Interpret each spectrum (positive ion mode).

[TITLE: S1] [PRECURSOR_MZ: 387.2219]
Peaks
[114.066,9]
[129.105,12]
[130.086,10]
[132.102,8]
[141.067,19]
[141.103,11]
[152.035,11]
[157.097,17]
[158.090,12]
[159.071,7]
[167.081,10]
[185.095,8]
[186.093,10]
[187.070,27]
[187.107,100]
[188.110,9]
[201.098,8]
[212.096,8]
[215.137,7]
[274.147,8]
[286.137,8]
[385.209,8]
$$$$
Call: Unassigned. It comes off at 0.9 min.

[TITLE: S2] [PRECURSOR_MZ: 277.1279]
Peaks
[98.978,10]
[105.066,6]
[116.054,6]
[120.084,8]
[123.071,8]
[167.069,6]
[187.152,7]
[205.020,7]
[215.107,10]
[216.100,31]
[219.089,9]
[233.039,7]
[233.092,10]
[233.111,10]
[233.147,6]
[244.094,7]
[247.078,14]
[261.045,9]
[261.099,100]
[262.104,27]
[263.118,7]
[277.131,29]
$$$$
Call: C13H17N4O3+; most likely C13H16N4O3 as [M+H]+. No structure assigned. It comes off at 1.6 min.
Candidates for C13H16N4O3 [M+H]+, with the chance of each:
- 4-Desmethyltrimethoprim, COc1cc(Cc2cnc(N)nc2N)cc(OC)c1O, p=0.21
- 3-[(2,4-diaminopyrimidin-5-yl)methyl]-2,6-dimethoxyphenol, COc1ccc(Cc2cnc(N)nc2N)c(OC)c1O, p=0.13
- 3-Desmethyltrimethoprim, COc1cc(Cc2cnc(N)nc2N)cc(O)c1OC, p=0.04
- other, p=0.62

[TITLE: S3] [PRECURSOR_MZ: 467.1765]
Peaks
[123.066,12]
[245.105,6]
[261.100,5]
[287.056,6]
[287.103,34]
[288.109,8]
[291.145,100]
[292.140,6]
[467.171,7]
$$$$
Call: Losses from the precursor: C6H8O6 to 291.145. Ranked ion formulas (unconfirmed): C20H27N4O9+ (score 0.08, explains 97%). It comes off at 1.7 min.

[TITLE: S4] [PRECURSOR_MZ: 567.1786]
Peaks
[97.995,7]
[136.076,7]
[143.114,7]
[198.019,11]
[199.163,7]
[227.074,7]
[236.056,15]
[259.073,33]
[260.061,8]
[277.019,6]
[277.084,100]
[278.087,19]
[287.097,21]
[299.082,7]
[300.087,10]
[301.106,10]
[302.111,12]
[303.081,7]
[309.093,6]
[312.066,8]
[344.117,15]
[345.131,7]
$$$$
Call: Ranked ion formulas (unconfirmed): C25H31N2O13+ (score 0.11, explains 89%). It comes off at 2.0 min.

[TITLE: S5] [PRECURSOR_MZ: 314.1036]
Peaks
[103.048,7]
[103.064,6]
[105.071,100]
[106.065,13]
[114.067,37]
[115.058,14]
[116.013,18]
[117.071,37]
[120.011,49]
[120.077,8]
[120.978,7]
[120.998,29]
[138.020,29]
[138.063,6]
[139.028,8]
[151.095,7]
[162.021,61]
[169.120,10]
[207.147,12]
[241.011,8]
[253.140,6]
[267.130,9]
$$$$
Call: Ranked ion formulas (unconfirmed): C14H20NO5S+ (score 0.21, explains 80%). It comes off at 2.3 min.

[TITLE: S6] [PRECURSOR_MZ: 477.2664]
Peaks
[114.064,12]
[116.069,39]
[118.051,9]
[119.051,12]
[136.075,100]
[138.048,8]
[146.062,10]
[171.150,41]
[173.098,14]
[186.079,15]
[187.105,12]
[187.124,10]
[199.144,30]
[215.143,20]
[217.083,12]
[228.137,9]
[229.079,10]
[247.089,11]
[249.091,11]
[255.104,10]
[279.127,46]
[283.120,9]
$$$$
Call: C24H37N4O6+; most likely C24H36N4O6 as [M+H]+. No structure assigned. This scan alone may not settle the call. It comes off at 2.7 min.
Candidates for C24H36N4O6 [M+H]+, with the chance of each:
- CC(C)C(N)C(=O)NC(C(=O)NC(Cc1ccc(O)cc1)C(=O)N1CCCC1C(=O)O)C(C)C (in silico), p=0.19
- other, p=0.81

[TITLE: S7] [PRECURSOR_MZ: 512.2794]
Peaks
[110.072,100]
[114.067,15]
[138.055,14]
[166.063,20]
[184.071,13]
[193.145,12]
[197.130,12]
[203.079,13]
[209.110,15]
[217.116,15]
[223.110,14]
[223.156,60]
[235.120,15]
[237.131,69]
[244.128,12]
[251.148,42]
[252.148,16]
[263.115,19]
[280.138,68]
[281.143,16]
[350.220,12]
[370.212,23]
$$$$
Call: Ion formula probably C22H38N7O7+. This spectrum alone may not be enough to confirm it. It comes off at 2.8 min.

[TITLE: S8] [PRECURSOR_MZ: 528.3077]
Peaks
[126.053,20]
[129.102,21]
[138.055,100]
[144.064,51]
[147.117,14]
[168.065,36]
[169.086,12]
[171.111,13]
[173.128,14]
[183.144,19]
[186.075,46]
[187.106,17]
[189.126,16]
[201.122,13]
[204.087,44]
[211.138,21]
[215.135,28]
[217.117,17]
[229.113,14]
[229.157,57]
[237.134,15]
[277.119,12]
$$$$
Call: By mass alone: 147.117 C11H15+. It comes off at 2.9 min.

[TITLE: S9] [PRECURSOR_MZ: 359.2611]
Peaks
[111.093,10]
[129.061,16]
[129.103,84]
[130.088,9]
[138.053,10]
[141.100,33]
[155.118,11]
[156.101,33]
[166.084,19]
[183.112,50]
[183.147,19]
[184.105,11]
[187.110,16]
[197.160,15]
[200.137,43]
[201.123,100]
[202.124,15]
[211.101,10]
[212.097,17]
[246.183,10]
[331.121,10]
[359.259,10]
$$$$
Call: By mass alone: 130.088 C6H12NO2+, 111.093 C6H11N2+. It comes off at 3.0 min.

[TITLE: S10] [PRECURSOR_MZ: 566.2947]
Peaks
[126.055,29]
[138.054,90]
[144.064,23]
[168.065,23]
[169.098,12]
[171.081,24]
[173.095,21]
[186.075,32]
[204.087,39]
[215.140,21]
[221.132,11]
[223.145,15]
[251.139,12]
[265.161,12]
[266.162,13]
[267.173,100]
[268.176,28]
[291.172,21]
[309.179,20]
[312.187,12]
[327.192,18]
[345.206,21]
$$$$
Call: C29H44NO10+; most likely C29H43NO10 as [M+H]+. No structure assigned. It comes off at 3.1 min.

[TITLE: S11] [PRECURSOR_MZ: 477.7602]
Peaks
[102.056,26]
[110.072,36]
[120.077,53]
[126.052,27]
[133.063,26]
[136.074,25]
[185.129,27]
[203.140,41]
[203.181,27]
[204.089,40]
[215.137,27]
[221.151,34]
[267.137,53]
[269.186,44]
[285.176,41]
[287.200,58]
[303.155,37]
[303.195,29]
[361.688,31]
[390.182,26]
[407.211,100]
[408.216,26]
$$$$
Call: By mass alone: 102.056 C4H8NO2+. It comes off at 3.4 min.

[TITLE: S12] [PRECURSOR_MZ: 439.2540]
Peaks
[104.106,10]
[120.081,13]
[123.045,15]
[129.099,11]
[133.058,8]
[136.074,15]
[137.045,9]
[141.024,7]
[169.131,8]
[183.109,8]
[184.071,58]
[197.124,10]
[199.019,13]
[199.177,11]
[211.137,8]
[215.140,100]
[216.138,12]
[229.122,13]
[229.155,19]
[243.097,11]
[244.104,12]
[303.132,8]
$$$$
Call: By mass alone: 120.081 C8H10N+, 104.106 C5H14NO+. It comes off at 3.4 min.

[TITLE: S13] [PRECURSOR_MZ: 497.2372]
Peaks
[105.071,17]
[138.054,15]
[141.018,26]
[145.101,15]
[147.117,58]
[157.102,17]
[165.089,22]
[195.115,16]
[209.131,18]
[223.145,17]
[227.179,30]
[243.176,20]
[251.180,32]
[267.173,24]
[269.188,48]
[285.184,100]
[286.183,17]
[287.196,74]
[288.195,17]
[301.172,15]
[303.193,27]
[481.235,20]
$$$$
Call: Ion formula probably C25H37O10+. It comes off at 3.6 min.

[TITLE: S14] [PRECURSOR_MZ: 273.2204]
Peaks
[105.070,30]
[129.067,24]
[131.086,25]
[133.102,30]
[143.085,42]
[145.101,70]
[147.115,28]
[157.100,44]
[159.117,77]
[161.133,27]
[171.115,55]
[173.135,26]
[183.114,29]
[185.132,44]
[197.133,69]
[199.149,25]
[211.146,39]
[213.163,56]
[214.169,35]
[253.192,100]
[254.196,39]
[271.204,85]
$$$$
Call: Ion formula probably C19H29O+. It comes off at 4.0 min.

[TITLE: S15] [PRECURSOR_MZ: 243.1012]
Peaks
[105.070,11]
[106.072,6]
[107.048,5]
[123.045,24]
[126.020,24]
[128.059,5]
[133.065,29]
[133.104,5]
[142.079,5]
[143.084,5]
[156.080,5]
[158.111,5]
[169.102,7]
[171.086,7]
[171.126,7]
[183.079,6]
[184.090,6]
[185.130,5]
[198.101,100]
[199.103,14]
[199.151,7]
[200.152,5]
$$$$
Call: Ion formula probably C15H15O3+. Much of the strong signal is not assigned to this ion. It comes off at 4.3 min.

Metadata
Source given for the study: animalia
Instrument: maXis
Preparation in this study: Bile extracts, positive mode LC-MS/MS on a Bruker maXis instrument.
Material: bile
Method: positive mode LC-MS/MS, maXis
Title: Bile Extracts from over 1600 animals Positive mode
Keywords: Bile Acids, Animals, Bile Salts
